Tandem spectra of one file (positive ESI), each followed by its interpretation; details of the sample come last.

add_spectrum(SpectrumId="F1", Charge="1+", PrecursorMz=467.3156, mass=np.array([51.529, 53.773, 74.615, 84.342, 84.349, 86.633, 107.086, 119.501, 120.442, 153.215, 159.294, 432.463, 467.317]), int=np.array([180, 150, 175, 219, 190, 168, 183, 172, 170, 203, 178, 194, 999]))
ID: Ion formula probably C25H48NaO4S+. Another ion of the same compound would help confirm this. Some main peaks are unassigned, so the spectrum may be mixed. RT = 994 s Energy setting: 40.

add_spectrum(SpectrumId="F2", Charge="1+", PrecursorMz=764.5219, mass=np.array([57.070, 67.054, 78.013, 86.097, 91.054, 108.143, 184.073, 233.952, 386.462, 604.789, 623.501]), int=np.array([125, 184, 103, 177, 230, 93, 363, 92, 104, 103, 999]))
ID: Composition C43H75NO8P+; not identified further. RT = 1007 s Energy setting: 40.

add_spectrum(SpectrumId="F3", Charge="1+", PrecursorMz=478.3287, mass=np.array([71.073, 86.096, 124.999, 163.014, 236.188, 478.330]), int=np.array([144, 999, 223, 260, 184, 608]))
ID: Ion formula probably C24H49NO6P+. (p = 0.77). RT = 1007 s Energy setting: 40.

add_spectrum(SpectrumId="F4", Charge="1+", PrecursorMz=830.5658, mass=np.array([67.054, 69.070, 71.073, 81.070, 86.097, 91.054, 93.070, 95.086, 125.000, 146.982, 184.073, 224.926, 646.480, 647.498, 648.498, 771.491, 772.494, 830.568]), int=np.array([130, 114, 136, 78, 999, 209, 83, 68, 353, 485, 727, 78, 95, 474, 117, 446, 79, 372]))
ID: Ion C46H82NNaO8P+, likely [M+Na]+ of C46H82NO8P; structure open. Class: Glycerophospholipids. (p = 0.90). RT = 1008 s Energy setting: 40.

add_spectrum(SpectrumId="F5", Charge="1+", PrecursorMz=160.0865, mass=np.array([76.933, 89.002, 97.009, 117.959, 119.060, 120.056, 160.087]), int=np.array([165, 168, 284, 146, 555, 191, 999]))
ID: Fragment formulas: 120.056 C6H6N3+, 119.060 C7H7N2+. Ion formula probably C9H10N3+. RT = 1009 s Energy setting: 40.

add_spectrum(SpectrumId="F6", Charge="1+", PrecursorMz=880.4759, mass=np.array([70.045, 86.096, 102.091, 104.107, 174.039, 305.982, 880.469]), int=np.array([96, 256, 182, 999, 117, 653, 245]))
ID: Unknown. RT = 1020 s Energy setting: 40.

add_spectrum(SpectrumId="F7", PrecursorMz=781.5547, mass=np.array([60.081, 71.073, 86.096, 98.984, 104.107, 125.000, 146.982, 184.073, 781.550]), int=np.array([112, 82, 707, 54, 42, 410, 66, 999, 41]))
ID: Unknown. RT = 1020 s Energy setting: 40.

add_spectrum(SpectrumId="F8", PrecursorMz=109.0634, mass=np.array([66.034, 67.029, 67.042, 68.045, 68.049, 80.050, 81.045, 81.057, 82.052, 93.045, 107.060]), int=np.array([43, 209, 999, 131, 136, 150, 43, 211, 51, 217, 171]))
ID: No annotation. The spectrum may be mixed. RT = 1026 s Energy setting: 40.

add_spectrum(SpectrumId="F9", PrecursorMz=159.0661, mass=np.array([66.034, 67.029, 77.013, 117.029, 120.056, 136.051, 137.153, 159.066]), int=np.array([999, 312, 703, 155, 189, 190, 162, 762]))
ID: Main product ions: 77.013 C4HN2+, 67.029 C3H3N2+, 66.034 C4H4N+. Ion formula probably C8H7N4+. (p = 0.87). RT = 1027 s Energy setting: 40.

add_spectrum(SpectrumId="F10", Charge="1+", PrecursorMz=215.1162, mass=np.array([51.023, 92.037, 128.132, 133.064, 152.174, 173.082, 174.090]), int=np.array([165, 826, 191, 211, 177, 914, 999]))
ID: Unassigned. RT = 1028 s Energy setting: 40.

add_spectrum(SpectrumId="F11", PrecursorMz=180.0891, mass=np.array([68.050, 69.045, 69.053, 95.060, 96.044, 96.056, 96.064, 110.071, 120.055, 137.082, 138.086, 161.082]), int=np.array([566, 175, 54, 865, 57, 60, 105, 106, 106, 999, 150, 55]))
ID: No confident match or formula. The spectrum may be mixed. RT = 1031 s Energy setting: 40.

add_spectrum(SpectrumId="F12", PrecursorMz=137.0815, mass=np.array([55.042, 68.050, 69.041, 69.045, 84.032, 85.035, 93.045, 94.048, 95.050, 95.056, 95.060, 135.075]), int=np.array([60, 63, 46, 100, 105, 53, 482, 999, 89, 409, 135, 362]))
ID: Composition C6H9N4+; not identified further. Possibly formed in the source. Some main peaks are unassigned, so the spectrum may be mixed. The spectrum may be mixed. RT = 1034 s Energy setting: 40.

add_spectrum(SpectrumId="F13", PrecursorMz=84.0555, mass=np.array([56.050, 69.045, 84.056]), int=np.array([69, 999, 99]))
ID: Ion C3H6N3+, likely [M+H]+ of C3H5N3; structure open. The spectrum may be mixed. RT = 1036 s Energy setting: 40.

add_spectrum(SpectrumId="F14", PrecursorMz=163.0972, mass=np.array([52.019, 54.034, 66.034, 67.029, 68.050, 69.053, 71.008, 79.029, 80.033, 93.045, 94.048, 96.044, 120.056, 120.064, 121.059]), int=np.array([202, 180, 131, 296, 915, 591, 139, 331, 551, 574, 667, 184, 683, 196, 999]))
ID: Not annotated. The spectrum may be mixed. RT = 1039 s Energy setting: 40.

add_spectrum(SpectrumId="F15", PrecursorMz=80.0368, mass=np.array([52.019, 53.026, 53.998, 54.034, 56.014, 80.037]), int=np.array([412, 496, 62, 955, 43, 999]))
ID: Mass differences fit HCN to 53.026. RT = 1046 s Energy setting: 40.

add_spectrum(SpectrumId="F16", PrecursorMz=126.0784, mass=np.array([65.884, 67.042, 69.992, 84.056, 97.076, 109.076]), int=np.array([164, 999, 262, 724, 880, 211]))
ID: Unassigned. The spectrum may be mixed. RT = 1047 s Energy setting: 40.

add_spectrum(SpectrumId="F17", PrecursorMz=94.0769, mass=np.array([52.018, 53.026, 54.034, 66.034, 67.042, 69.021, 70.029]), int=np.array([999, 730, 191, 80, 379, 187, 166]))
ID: Unassigned. The spectrum may be mixed. RT = 1047 s Energy setting: 40.

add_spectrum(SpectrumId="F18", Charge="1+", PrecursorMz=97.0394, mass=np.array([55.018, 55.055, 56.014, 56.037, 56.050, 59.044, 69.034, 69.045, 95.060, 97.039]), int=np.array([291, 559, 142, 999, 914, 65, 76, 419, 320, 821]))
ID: Mass differences fit CO to 69.045. Ion formula probably C4H5N2O+. (p = 0.72). RT = 1048 s Energy setting: 40.

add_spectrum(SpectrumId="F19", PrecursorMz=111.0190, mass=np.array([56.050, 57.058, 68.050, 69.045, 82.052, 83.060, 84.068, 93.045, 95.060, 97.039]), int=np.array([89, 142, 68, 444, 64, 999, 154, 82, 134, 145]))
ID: Unassigned. The spectrum may be mixed. RT = 1050 s Energy setting: 40.

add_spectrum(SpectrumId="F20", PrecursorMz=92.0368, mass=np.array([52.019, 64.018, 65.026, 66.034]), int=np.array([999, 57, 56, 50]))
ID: Not annotated. RT = 1050 s Energy setting: 40.

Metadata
Sample origin: Canis lupus familiaris
Instrument: Thermo Q Exactive Orbitrap
Material: serum
Run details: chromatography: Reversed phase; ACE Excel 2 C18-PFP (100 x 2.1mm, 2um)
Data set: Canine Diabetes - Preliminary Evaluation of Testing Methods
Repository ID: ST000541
